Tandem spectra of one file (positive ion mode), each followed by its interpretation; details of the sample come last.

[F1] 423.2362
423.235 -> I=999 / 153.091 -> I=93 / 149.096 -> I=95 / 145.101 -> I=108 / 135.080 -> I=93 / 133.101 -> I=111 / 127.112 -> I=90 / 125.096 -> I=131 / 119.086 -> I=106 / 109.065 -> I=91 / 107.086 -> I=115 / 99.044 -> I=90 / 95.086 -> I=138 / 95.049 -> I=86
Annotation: Best ion formula, uncertain: C21H36NaO7+. This scan alone may not settle the call. It comes off at 3.8 min.

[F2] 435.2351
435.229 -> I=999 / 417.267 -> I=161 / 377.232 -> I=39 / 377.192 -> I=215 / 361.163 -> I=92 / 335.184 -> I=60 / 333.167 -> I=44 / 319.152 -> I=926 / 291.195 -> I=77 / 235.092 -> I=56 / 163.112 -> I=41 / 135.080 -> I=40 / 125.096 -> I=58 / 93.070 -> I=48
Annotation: Main product ions: 361.163 C18H26NaO6+, 335.184 C17H28NaO5+, 319.152 C16H24NaO5+, 291.195 C18H27O3+. Best ion formula, uncertain: C22H36NaO7+. It comes off at 3.8 min.

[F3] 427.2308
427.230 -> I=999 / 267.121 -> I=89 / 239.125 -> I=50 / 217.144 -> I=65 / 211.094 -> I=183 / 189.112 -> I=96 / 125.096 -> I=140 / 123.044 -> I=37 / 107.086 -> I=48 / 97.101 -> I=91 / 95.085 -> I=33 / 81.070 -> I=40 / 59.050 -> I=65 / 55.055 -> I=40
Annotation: Assigned ions: 211.094 C9H16NaO4+, 189.112 C9H17O4+, 125.096 C8H13O+, 97.101 C7H13+. Best ion formula, uncertain: C20H36NaO8+. It comes off at 3.8 min.

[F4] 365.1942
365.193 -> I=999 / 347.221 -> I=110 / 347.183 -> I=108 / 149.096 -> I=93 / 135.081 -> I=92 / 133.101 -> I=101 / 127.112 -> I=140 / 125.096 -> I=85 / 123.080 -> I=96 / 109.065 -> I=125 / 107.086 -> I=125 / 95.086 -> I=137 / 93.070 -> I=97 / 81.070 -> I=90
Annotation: Neutral losses: H2O to 347.183. Best ion formula, uncertain: C18H30NaO6+. This scan alone may not settle the call. It comes off at 3.8 min.

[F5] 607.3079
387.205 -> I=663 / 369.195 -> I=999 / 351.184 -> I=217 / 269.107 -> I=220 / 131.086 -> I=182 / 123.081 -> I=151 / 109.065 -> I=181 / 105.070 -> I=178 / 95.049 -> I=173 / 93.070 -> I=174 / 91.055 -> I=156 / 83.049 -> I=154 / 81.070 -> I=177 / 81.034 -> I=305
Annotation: Low-mass fragments fit 131.086 C10H11+, 109.065 C7H9O+, 105.070 C8H9+, 81.070 C6H9+, 81.034 C5H5O+. No formula scored well. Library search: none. It comes off at 3.8 min.

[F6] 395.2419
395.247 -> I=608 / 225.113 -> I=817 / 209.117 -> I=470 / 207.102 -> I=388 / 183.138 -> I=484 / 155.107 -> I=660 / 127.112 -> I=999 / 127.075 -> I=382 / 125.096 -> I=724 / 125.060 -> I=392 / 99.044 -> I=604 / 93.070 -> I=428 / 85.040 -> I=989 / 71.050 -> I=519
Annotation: Low-mass fragments fit 155.107 C9H15O2+, 127.112 C8H15O+, 125.096 C8H13O+, 99.044 C5H7O2+, 85.040 C3H5N2O+. No formula scored well. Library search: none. It comes off at 3.8 min.

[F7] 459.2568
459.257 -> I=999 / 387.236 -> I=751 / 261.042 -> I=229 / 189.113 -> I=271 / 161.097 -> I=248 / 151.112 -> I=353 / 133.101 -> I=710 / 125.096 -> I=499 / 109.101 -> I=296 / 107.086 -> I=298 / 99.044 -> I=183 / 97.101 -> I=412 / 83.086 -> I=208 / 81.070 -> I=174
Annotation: Low-mass fragments fit 151.112 C10H15O+, 133.101 C10H13+, 125.096 C8H13O+, 107.086 C8H11+, 97.101 C7H13+. Ranked ion formulas (unconfirmed): C27H39O4S+, score 0.25; C21H40NaO9+, score 0.09. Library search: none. It comes off at 3.8 min.

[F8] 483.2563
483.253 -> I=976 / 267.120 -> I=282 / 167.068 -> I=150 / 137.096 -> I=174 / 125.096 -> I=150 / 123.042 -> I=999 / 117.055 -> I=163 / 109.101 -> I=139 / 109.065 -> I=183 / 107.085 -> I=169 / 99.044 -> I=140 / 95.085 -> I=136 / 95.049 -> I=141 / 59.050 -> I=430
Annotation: Low-mass fragments fit 137.096 C9H13O+, 117.055 C5H9O3+, 109.065 C7H9O+, 107.085 C8H11+, 59.050 C3H7O+. Ranked ion formulas (unconfirmed): C23H40NaO9+, score 0.27. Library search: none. It comes off at 3.8 min.

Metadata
Sample origin: Homo sapiens
Acquired on: Q Exactive
Study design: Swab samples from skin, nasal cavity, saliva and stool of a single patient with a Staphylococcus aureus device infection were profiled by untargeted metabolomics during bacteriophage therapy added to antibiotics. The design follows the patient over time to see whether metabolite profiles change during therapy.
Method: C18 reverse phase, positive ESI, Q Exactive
Extract: methanol-water (4:1)
Treatment: bacteriophage therapy with antibiotics
Time: day 32
Clinical group: Staphylococcus aureus device infection
Material: saliva swab
Study: Bacteriophage
